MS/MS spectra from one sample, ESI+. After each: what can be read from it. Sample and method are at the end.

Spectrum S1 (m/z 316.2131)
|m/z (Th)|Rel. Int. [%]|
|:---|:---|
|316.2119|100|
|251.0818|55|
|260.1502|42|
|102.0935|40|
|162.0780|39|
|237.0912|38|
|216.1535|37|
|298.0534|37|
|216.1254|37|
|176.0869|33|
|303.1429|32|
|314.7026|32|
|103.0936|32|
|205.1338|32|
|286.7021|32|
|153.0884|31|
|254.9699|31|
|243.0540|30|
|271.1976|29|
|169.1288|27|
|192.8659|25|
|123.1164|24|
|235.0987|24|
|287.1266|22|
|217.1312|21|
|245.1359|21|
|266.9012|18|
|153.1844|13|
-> Ion formula probably C16H30NO5+. A better scan would help confirm this. Much of the strong signal is not assigned to this ion. Observed at 2.1 min.

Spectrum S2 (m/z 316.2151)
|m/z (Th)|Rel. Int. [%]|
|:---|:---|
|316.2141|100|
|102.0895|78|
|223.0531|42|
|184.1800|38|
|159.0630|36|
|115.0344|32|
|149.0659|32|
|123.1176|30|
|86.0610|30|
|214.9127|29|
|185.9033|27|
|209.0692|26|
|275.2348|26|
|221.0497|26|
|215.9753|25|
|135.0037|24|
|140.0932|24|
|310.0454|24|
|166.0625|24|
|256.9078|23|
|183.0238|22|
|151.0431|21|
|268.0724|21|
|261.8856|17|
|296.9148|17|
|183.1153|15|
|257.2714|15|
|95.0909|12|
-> Ion formula probably C16H30NO5+. A better scan would help confirm this. Much of the strong signal is not assigned to this ion. Observed at 2.1 min.

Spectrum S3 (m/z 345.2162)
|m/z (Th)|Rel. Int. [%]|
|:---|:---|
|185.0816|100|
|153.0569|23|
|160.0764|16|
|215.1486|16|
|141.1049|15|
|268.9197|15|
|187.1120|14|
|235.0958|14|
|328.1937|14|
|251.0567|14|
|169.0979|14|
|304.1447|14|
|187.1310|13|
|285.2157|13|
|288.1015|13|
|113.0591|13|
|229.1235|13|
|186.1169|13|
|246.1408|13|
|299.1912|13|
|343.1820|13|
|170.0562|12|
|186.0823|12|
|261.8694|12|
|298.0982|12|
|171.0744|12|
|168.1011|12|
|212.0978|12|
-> Tentative formulas, best first: C15H29N4O5+, score 0.69. If right, neutral C15H28N4O5, [M+H]+. If C15H29N4O5+: fragments: 215.1486 C9H19N4O2+, 187.1120 C13H15O+, 170.0562 C6H8N3O3+, 169.0979 C8H13N2O2+, 168.1011 C9H14NO2+, 160.0764 C10H10NO+, 113.0591 C6H9O2+. Observed at 2.4 min.

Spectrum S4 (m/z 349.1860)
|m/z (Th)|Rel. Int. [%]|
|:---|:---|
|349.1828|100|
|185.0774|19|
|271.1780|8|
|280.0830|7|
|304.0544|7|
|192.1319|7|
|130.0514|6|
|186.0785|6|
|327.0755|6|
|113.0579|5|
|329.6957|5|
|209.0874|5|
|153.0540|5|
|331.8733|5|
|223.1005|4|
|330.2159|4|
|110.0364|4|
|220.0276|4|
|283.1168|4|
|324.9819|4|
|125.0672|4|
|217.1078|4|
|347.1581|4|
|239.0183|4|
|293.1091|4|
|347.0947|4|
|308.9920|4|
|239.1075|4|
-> Ion formula probably C14H30NaO8+. This ion alone may not settle the call. Observed at 2.4 min.

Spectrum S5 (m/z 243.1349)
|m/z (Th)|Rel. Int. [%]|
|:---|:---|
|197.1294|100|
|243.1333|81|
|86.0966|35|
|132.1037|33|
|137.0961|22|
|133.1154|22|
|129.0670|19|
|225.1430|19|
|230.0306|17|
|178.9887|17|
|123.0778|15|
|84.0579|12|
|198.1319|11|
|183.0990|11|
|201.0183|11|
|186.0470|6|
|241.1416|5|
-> C11H19N2O4+; most likely C11H18N2O4 as [M+H]+. No structure assigned. Observed at 2.4 min.

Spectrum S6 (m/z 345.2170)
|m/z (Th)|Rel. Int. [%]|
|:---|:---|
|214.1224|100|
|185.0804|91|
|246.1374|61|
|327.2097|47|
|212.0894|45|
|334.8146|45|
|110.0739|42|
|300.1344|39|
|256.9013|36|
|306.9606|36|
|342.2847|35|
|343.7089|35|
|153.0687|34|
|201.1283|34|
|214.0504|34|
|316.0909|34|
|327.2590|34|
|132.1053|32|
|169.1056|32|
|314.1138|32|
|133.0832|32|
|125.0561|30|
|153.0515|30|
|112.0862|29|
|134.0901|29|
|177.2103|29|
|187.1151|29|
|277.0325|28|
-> Ion formula probably C15H29N4O5+. The call may need more than this one scan. Observed at 2.4 min.

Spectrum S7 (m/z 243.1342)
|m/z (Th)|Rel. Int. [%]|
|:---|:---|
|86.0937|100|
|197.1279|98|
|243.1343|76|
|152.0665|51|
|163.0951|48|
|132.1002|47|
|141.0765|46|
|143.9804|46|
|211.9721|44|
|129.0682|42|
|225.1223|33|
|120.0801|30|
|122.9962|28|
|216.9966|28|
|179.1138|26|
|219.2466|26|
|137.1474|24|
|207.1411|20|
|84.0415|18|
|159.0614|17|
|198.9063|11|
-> Ion formula probably C11H19N2O4+. A better scan would help confirm this. Much of the strong signal is not assigned to this ion. Observed at 2.4 min.

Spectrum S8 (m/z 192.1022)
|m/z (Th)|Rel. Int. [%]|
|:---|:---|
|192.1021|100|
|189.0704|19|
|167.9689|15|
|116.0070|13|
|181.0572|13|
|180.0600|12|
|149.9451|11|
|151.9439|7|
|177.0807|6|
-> Ion formula probably C11H14NO2+. A better scan would help confirm this. Observed at 2.5 min.

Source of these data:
Organism or sample type: Homo sapiens
Mass spectrometer: maXis
Run details: material: hand skin swab; extract: ethanol-water (1:1); method: C18 reverse phase, ESI positive, maXis; clinical group: healthy
Dataset: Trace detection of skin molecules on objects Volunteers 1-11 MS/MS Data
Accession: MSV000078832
